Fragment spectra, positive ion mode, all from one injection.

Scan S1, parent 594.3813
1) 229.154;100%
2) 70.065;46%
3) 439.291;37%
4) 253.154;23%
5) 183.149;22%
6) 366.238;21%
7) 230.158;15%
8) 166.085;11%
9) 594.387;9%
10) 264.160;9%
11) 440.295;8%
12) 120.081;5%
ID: C30H52N5O7+; most likely C30H51N5O7 as [M+H]+. No structure assigned. Confidence 0.87. Eluted at 473 s.
Peak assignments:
70.065 = C4H8N+
120.081 = C8H10N+
166.085 = C9H12NO2+
183.149 = C10H19N2O+
229.154 = C11H21N2O3+
253.154 = C13H21N2O3+
264.160 = C15H22NO3+
366.238 = C19H32N3O4+
439.291 = C22H39N4O5+
594.387 = C30H52N5O7+ (precursor)

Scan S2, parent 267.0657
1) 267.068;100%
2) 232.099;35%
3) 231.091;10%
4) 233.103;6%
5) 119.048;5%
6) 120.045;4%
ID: C16H12ClN2+; most likely C16H11ClN2 as [M+H]+. No structure assigned. Confidence 0.78. Eluted at 526 s.
Peak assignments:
231.091 = C16H11N2+ (HCl lost)
232.099 = C16H12N2+•
267.068 = C16H12ClN2+ (precursor)

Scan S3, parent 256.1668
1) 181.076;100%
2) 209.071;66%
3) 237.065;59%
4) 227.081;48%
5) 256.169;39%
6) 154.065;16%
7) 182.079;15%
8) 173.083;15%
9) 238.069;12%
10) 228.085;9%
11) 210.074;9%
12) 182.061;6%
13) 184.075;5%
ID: Composition C17H22NO+; not identified further. Another ion of the same compound would help confirm this. Much of the strong signal is not assigned to this ion. Eluted at 451 s.

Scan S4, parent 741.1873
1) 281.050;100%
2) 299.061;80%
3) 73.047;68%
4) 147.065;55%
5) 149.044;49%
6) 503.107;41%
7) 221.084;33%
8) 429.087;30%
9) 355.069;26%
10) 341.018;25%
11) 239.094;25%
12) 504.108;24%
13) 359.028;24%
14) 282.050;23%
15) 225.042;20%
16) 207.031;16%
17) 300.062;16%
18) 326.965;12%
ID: Fragments with one fitting formula: 149.044 C5H9O5+, 147.065 C6H11O4+. Eluted at 1198 s.

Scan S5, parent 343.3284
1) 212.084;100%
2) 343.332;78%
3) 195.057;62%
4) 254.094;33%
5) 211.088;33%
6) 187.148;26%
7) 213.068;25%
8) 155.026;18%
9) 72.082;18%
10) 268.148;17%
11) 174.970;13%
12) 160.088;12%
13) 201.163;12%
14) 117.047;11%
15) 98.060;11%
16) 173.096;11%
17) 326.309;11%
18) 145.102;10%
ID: Fragments with one fitting formula: 98.060 C5H8NO+. Eluted at 627 s.

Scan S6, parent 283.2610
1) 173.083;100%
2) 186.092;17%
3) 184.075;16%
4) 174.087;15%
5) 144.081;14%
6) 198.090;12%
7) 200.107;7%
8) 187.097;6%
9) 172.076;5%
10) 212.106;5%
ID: Best ion formula, uncertain: C18H35O2+. A better scan would help confirm this. Much of the strong signal is not assigned to this ion. Eluted at 790 s.

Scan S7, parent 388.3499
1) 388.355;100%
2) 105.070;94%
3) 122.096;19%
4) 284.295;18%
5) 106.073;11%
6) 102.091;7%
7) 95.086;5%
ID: Best ion formula, uncertain: C24H47NNaO+. Another ion of the same compound would help confirm this. Confidence 0.63. Eluted at 1097 s.
Peak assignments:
95.086 = C7H11+
102.091 = C5H12NO+
105.070 = C8H9+
122.096 = C8H12N+
388.355 = C24H47NNaO+ (precursor)

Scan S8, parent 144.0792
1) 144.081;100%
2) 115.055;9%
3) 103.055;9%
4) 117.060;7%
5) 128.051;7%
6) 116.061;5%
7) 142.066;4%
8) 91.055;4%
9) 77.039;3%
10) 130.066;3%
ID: Composition C10H10N+; not identified further. May be an in-source fragment. Eluted at 663 s.

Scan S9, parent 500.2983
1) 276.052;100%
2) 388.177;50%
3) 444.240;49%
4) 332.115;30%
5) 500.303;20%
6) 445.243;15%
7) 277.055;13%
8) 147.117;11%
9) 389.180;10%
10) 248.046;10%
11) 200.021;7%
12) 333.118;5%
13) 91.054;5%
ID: Losses from the precursor: C4H8 to 444.240. Fragments with one fitting formula: 147.117 C11H15+. Eluted at 1139 s.

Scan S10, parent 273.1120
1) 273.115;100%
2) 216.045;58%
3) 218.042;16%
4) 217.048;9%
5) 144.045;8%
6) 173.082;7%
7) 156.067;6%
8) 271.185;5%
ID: Fragments with one fitting formula: 173.082 C9H9N4+. Tentative formulas, best first: C16H18ClN2+ (score 0.15, explains 52%). Eluted at 473 s.

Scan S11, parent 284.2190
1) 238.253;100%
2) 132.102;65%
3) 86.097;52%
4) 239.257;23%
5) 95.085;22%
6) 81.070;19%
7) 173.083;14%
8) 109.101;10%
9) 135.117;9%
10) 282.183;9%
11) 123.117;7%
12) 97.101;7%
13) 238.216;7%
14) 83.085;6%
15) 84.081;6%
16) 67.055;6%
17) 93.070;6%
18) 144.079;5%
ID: C16H30NO3+; most likely C16H29NO3 as [M+H]+. No structure assigned. Likely class: Carboxylic acids and derivatives. Confidence 0.94. Eluted at 624 s.
Peak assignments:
67.055 = C5H7+
81.070 = C6H9+
83.085 = C6H11+
84.081 = C5H10N+
86.097 = C5H12N+
93.070 = C7H9+
95.085 = C7H11+
97.101 = C7H13+
109.101 = C8H13+
123.117 = C9H15+
132.102 = C6H14NO2+
135.117 = C10H15+
238.216 = C15H28NO+ (CH2O2 lost)

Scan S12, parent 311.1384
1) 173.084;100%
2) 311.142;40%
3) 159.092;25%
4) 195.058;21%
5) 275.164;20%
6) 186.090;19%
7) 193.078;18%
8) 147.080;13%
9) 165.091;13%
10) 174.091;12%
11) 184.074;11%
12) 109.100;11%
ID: Losses from the precursor: HCl to 275.164. Fragments with one fitting formula: 159.092 C10H11N2+. Eluted at 759 s.

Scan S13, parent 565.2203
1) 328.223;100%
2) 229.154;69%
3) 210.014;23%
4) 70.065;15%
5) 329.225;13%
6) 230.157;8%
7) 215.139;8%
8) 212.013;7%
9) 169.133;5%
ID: Fragments with one fitting formula: 70.065 C4H8N+. Eluted at 535 s.

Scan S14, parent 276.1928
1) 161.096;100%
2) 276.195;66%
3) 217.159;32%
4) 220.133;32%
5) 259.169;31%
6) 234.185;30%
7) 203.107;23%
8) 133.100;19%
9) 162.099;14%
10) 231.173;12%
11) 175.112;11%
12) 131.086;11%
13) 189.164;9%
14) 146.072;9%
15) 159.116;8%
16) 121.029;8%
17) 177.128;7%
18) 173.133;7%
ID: C17H26NO2+; most likely C17H25NO2 as [M+H]+. No structure assigned. Confidence 0.72. Eluted at 621 s.
Peak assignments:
131.086 = C10H11+
133.100 = C10H13+
159.116 = C12H15+
161.096 = C11H13O+
175.112 = C12H15O+
189.164 = C14H21+ (C3H5NO2 lost)
203.107 = C13H15O2+ (C4H11N lost)
217.159 = C15H21O+ (C2H5NO lost)
220.133 = C13H18NO2+ (C4H8 lost)
231.173 = C16H23O+ (CH3NO lost)
234.185 = C15H24NO+ (C2H2O lost)
259.169 = C17H23O2+ (NH3 lost)
276.195 = C17H26NO2+ (precursor)

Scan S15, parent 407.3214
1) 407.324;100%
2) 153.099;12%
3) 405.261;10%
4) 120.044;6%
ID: C22H44N2NaO3+; most likely C22H44N2O3 as [M+Na]+. No structure assigned. Another ion of the same compound would help confirm this. Confidence 0.90. Eluted at 719 s.
Peak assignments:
120.044 = C7H6NO+
153.099 = C6H14N2NaO+
407.324 = C22H44N2NaO3+ (precursor)

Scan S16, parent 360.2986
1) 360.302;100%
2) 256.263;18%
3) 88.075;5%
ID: C21H43ClNO+; most likely C21H42ClNO as [M+H]+. No structure assigned. Likely class: Fatty Acyls. A better scan would help confirm this. Confidence 0.90. Eluted at 1007 s.
Peak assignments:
88.075 = C4H10NO+
256.263 = C16H34NO+
360.302 = C21H43ClNO+ (precursor)
Structure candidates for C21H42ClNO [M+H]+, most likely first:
CCCCCCCCCCCCCCCC(=O)NCCCCCCl (in silico) (20%)
none of these (80%)

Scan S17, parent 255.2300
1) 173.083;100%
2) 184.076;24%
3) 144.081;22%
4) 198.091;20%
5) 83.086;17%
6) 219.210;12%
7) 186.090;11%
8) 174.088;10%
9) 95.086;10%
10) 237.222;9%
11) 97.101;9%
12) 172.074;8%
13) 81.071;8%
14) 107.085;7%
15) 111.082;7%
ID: C16H31O2+; most likely C16H30O2 as [M+H]+. No structure assigned. Much of the strong signal is not assigned to this ion. Eluted at 801 s.

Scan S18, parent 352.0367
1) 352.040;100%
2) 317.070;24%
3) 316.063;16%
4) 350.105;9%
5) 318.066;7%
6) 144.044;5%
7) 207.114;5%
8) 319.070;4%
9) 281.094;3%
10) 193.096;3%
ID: C19H12Cl2N3+; most likely C19H11Cl2N3 as [M+H]+. No structure assigned. Eluted at 492 s.

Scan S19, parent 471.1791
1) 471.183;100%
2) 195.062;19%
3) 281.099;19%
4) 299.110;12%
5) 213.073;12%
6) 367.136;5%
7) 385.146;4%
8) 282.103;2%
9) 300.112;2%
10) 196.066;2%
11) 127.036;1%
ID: [M+Na]+ of C20H32O11, probably CC(O)CC(=O)OC(C)CC(=O)OC(C)CC(=O)OC(C)CC(=O)OC(C)CC(=O)O. Likely class: Carboxylic acids and derivatives. Confidence 0.78. Eluted at 449 s.
Peak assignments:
127.036 = C4H8NaO3+
195.062 = C8H12NaO4+
213.073 = C8H14NaO5+
281.099 = C12H18NaO6+
299.110 = C12H20NaO7+
367.136 = C16H24NaO8+
385.146 = C16H26NaO9+ (C4H6O2 lost)
471.183 = C20H32NaO11+ (precursor)
Structure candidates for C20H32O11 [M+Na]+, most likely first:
CC(O)CC(=O)OC(C)CC(=O)OC(C)CC(=O)OC(C)CC(=O)OC(C)CC(=O)O (78%)
none of these (22%)

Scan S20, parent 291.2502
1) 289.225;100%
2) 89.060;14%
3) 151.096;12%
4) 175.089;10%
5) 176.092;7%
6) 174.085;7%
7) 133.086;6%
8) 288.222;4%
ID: Fragments with one fitting formula: 89.060 C4H9O2+. Eluted at 692 s.

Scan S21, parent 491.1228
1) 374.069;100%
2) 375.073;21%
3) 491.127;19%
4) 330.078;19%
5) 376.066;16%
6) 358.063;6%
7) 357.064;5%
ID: Tentative formulas, best first: C26H23N2O6S+ (score 0.42, explains 100%). Eluted at 714 s.

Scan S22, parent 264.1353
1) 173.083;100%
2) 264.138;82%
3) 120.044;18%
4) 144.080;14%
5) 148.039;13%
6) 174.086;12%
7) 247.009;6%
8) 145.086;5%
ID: Best ion formula, uncertain: C18H18NO+. Confidence 0.54. Eluted at 463 s.
Peak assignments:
120.044 = C7H6NO+
144.080 = C10H10N+
173.083 = C11H11NO+•
264.138 = C18H18NO+ (precursor)
Structure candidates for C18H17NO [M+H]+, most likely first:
3-methyl-2-(2-phenylethyl)-1H-quinolin-4-one, Cc1c(CCc2ccccc2)[nH]c2ccccc2c1=O (30%)
none of these (70%)

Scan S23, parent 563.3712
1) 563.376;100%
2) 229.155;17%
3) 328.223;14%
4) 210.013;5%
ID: Tentatively PPG (9), CC(O)COC(C)COC(C)COC(C)COC(C)COC(C)COC(C)COC(C)COC(C)CO (C27H56O10, [M+Na]+). Likely class: Organooxygen compounds. Another ion of the same compound would help confirm this. Confidence 0.62. Eluted at 519 s.

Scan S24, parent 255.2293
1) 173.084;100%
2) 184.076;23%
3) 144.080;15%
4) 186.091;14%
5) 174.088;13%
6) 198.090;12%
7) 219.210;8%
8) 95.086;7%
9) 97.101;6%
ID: C16H31O2+; most likely C16H30O2 as [M+H]+. No structure assigned. Much of the strong signal is not assigned to this ion. Eluted at 911 s.

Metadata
Organism or sample type: Burkholderia
MS platform: impact
Sample metadata: extract: ethyl acetate; time: 48 h; medium: LB
Dataset: Burkholderia trimethoprim LB
